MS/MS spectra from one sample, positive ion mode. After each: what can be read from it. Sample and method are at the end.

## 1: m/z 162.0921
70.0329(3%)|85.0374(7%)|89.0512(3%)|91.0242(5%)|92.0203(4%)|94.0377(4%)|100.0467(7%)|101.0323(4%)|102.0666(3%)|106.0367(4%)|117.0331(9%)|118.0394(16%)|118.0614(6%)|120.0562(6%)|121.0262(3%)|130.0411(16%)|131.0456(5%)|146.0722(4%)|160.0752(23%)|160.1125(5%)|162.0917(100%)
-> Precursor loses C2H7N to 117.0331. Eluted at 0.3 min.

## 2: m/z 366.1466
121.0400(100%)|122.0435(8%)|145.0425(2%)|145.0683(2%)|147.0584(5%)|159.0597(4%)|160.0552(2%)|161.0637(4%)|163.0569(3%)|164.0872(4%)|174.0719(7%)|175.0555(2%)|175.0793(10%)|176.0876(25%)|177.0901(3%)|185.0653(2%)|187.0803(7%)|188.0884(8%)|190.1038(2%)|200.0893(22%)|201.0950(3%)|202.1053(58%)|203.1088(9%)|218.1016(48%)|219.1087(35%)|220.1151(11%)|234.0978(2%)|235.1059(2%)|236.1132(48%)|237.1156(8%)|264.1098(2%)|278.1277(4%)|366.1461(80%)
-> Not annotated. Eluted at 0.3 min.

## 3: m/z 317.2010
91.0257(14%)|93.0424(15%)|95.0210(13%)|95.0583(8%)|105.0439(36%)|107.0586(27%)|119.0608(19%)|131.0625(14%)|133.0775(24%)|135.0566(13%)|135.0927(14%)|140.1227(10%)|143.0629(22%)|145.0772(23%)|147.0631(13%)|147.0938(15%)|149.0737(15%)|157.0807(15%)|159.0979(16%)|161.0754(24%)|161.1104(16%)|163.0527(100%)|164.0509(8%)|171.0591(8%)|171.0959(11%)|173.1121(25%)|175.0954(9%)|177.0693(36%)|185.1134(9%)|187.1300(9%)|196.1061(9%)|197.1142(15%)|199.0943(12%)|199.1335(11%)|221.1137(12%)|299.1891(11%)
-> Tentative formulas, best first: C14H29N4O2S+ (score 0.11, explains 88%). Precursor loses H2O to 299.1891. Eluted at 0.9 min.

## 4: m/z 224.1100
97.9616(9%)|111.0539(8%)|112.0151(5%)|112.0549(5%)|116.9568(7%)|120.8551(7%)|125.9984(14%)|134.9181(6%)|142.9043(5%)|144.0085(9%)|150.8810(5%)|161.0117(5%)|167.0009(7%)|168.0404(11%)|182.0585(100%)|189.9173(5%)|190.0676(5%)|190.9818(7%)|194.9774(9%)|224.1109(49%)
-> Tentative formulas, best first: C15H14NO+ (score 0.10, explains 17%). Eluted at 1.0 min.

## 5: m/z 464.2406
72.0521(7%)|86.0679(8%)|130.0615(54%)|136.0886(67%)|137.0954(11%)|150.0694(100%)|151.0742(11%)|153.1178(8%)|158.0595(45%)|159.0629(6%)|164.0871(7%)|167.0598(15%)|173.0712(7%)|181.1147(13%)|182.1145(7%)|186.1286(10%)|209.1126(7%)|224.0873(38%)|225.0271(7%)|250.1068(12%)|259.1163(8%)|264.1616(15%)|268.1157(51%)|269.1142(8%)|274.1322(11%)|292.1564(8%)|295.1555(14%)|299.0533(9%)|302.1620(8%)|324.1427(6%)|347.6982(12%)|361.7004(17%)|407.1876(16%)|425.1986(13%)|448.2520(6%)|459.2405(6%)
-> Tentative formulas, best first: C21H39NO8P+ (score 0.16, explains 85%). Eluted at 1.2 min.

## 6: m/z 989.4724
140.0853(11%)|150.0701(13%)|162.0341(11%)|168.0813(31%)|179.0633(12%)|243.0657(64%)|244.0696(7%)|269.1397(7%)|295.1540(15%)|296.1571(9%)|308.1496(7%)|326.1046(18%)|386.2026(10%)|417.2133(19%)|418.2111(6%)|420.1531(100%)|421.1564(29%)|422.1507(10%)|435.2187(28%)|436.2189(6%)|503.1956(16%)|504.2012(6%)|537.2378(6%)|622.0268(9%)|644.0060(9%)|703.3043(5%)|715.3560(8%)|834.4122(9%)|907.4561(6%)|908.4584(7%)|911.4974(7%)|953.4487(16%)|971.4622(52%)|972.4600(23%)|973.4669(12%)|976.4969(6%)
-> Precursor loses H2O to 971.4622, 2 H2O to 953.4487. Eluted at 1.7 min.

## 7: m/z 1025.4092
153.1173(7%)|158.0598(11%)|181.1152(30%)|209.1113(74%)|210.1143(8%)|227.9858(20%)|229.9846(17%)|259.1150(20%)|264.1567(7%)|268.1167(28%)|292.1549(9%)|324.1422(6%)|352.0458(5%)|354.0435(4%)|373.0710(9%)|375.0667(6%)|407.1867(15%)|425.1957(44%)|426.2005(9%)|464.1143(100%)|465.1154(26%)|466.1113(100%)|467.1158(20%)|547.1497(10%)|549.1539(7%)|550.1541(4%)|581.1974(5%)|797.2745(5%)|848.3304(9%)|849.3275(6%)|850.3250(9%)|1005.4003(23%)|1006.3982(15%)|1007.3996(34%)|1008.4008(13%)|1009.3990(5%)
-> Precursor loses H2O to 1007.3996, HF to 1005.4003. Eluted at 2.3 min.

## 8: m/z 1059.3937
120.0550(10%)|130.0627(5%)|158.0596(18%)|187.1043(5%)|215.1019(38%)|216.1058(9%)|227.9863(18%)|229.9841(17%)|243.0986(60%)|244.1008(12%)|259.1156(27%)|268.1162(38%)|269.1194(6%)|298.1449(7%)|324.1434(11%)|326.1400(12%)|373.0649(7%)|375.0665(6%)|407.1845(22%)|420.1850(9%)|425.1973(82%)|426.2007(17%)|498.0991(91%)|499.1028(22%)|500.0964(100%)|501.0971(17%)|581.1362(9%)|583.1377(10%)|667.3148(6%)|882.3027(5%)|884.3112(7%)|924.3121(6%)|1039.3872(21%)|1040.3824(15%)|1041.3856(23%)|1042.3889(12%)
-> Precursor loses H2O to 1041.3856, HF to 1039.3872. Eluted at 2.5 min.

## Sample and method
Species: Cyanobacteria
Instrument: maXis
Study design: Cyanobacteria crude extracts and solid-phase extraction (SPE) fractions were analysed by LC-MS/MS for molecular networking. The runs include extracts, fractions, pooled QC and methanol blanks, with no designed comparison between conditions.
This injection: method: C18 reversed phase, ESI, maXis Q-TOF
Dataset: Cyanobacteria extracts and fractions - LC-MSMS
